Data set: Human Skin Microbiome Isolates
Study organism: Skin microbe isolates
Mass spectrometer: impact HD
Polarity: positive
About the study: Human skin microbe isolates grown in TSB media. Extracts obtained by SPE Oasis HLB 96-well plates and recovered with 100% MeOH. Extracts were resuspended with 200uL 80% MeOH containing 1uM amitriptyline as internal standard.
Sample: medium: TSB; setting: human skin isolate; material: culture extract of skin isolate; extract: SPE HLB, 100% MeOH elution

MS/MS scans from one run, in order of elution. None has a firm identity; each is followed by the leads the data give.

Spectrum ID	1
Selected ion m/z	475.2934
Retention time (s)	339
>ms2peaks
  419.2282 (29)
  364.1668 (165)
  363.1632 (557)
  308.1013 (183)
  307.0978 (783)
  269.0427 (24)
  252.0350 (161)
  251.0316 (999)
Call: Ion formula probably C26H35N8O+. Another ion of the same compound would help confirm this. Some main peaks are unassigned, so the spectrum may be mixed.

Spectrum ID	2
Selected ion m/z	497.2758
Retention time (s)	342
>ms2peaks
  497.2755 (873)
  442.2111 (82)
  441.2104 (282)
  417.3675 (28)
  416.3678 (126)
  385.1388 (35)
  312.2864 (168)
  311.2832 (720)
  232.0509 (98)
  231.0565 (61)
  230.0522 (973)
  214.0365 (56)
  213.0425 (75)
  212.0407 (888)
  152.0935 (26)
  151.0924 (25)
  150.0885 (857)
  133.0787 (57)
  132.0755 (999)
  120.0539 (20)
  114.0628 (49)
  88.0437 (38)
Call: Ion formula probably C26H34N8NaO+. A better scan would help confirm this.
Peaks: 150.0885 C7H13NNaO+ | 212.0407 C7H5N6NaO+• | 497.2755 C26H34N8NaO+ (precursor)

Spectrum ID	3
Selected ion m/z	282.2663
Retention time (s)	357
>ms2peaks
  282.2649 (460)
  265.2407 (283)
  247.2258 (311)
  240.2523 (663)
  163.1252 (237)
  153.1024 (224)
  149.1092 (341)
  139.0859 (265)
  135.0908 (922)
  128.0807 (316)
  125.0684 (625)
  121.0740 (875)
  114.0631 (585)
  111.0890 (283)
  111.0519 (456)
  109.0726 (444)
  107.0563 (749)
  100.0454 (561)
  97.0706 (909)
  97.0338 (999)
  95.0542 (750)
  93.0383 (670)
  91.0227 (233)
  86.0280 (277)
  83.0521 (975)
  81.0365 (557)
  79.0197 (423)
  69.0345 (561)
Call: Formula: undetermined. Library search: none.

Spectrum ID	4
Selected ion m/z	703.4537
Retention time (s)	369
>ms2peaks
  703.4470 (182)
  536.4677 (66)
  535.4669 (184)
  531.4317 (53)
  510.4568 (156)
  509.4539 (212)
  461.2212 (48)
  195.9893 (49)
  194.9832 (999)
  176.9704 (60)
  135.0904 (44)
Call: Ion formula probably C35H69NaO10P+.
Peaks: 509.4539 C30H62NaO4+ | 703.4470 C35H69NaO10P+ (precursor)

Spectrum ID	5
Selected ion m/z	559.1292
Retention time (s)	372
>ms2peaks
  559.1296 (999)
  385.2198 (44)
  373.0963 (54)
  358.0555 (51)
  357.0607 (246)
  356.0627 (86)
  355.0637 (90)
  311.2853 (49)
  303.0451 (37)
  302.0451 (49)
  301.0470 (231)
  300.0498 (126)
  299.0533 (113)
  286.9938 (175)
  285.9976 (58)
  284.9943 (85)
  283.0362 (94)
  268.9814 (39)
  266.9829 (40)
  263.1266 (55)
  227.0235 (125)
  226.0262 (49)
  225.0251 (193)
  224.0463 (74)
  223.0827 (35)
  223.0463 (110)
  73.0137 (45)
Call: Ion formula probably C26H25ClN6NaO3S+. A better scan would help confirm this.
Peaks: 223.0463 C6H9ClN6Na+ | 223.0827 C9H11N4O3+ | 225.0251 C10H10ClN2S+ | 285.9976 C9H4ClN6NaO2+• | 286.9938 C10H5ClN4NaO3+ | 559.1296 C26H25ClN6NaO3S+ (precursor)
Possible structures for C26H25ClN6O3S [M+Na]+ (probability): N#CCCN(C1CCCC1)S(=O)(=O)c1ccc(Nc2ncc3c(n2)-c2ccc(Cl)cc2NC(=O)C3)cc1: 8% | [C-]#[N+]CCN(C1CCCC1)S(=O)(=O)c1ccc(Nc2ncc3c(n2)-c2ccc(Cl)cc2NC(=O)C3)cc1: 3% | none of these: 89%

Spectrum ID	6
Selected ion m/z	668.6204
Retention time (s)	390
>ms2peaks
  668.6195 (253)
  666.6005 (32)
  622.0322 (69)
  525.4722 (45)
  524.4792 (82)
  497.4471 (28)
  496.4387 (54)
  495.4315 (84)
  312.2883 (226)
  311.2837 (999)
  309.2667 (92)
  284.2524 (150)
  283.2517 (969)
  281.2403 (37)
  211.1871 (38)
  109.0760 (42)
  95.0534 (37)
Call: Ion formula probably C41H82NO5+. A better scan would help confirm this.

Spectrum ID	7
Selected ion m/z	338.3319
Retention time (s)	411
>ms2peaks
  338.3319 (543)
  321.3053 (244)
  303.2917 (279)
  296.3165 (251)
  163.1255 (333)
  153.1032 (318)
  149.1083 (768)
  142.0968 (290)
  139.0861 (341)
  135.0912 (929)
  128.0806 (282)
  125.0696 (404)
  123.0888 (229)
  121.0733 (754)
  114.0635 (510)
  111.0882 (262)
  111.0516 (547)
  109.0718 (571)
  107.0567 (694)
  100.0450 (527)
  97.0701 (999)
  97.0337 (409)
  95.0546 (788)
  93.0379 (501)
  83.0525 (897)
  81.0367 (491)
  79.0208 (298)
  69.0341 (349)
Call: Neutral losses: NH3 to 321.3053. Low-mass fragments fit 135.0912 C8H11N2+, 69.0341 C4H5O+. Formula: undetermined. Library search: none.

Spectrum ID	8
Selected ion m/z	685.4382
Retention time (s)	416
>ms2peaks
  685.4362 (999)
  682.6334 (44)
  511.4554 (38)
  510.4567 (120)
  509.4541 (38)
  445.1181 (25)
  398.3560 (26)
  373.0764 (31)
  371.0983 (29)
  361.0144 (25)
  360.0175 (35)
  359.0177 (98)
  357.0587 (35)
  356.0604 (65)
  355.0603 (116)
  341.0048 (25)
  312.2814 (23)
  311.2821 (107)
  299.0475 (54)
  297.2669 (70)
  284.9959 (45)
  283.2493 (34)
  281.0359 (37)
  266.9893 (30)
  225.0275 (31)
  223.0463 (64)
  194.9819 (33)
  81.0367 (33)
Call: Ion formula C42H63NaO4P+; adduct and structure open. Another ion of the same compound would help confirm this.

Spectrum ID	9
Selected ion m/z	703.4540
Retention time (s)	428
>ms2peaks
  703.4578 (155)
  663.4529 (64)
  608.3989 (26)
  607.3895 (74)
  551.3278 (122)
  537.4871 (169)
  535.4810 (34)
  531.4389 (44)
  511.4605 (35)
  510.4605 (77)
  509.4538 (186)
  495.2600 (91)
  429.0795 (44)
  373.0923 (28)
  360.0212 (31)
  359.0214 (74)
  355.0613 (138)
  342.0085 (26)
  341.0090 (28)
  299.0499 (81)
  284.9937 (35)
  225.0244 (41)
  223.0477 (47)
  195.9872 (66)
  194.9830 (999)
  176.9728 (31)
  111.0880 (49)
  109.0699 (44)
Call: Ion formula probably C35H69NaO10P+. Another ion of the same compound would help confirm this.

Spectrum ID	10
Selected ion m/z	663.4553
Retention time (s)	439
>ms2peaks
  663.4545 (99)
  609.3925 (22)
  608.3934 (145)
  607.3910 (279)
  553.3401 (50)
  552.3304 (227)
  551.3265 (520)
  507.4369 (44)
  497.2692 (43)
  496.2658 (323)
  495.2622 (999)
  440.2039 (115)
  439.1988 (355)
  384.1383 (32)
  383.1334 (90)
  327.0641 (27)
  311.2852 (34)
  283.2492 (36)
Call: Ion formula C42H64O4P+; adduct and structure open. A better scan would help confirm this.

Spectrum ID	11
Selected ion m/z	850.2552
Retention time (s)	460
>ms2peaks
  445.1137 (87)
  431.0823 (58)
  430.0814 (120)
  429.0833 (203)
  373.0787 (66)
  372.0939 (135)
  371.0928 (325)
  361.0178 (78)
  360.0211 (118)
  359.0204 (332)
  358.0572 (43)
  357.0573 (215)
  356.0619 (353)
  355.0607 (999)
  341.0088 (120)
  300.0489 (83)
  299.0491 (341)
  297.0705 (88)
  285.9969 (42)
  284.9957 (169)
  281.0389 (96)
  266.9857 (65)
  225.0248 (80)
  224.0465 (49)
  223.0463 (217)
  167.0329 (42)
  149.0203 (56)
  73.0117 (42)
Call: Ion formula probably C42H44NO18+. Another ion of the same compound would help confirm this.
Peaks: 225.0248 C6H9O9+ | 284.9957 C6H7NO12+• | 361.0178 C16H9O10+ | 429.0833 C24H15NO7+• | 430.0814 C13H20NO15+ | 445.1137 C22H21O10+

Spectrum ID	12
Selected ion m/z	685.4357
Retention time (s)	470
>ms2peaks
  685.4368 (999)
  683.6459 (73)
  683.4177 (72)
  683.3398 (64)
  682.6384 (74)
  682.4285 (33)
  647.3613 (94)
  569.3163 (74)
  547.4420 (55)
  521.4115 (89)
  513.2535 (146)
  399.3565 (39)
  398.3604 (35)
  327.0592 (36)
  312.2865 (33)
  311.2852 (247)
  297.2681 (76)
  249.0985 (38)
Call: Likely Tris(2,4-di-tert-butylphenyl)phosphate, CC(C)(C)c1ccc(OP(=O)(Oc2ccc(C(C)(C)C)cc2C(C)(C)C)Oc2ccc(C(C)(C)C)cc2C(C)(C)C)c(C(C)(C)C)c1 (C42H63O4P, [M+Na]+). Another ion of the same compound would help confirm this.
Peaks: 513.2535 C31H39NaO3P+ | 569.3163 C35H47NaO3P+ | 685.4368 C42H63NaO4P+ (precursor)

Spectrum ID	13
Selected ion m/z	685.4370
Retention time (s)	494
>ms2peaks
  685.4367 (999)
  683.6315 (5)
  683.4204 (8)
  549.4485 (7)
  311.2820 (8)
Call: Ion formula C42H63NaO4P+; adduct and structure open. Another ion of the same compound would help confirm this.

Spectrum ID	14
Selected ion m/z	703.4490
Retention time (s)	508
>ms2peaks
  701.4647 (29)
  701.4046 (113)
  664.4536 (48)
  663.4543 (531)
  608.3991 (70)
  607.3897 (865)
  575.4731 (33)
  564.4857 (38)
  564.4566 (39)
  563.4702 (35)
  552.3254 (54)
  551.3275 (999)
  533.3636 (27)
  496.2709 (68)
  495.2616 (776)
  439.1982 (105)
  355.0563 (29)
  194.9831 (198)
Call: Ion formula probably C42H65NaO5P+.
Peaks: 663.4543 C42H64O4P+ (loss of HNaO)

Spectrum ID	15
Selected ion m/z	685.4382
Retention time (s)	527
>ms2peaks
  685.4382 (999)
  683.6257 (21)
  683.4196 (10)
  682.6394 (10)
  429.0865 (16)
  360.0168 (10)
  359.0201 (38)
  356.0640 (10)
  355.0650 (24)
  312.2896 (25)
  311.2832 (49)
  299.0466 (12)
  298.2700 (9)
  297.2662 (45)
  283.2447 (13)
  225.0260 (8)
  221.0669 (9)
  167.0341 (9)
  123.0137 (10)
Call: Ion formula probably C42H63NaO4P+. Another ion of the same compound would help confirm this.

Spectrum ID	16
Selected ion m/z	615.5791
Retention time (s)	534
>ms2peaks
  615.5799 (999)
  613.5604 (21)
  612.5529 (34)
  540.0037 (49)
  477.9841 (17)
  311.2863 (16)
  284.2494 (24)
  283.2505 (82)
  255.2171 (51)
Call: Ion formula probably C38H76N2NaO2+. A better scan would help confirm this.

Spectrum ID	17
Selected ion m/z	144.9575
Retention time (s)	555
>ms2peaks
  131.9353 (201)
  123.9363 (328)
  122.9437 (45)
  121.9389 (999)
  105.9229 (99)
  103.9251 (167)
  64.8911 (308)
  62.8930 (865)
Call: Reads as inorganic or metal-containing ion.

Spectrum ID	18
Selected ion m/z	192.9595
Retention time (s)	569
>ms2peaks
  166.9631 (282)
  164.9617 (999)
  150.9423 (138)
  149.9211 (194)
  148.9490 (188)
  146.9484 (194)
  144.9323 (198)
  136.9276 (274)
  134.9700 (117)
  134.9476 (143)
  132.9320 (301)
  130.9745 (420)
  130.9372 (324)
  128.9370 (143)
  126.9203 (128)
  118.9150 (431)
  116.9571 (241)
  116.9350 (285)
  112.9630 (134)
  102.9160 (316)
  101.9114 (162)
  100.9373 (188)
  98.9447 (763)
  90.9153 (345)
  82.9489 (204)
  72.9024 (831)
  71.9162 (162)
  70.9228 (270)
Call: Reads as inorganic or metal-containing ion.

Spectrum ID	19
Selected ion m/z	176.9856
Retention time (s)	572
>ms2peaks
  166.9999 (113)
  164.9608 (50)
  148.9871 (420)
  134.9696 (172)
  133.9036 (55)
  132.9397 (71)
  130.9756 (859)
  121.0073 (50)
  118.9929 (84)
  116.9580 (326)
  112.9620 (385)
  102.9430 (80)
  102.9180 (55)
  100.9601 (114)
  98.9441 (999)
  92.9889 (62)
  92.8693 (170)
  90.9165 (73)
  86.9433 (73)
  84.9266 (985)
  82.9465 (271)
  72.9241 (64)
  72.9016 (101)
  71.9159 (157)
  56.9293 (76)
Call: Reads as inorganic or metal-containing ion.
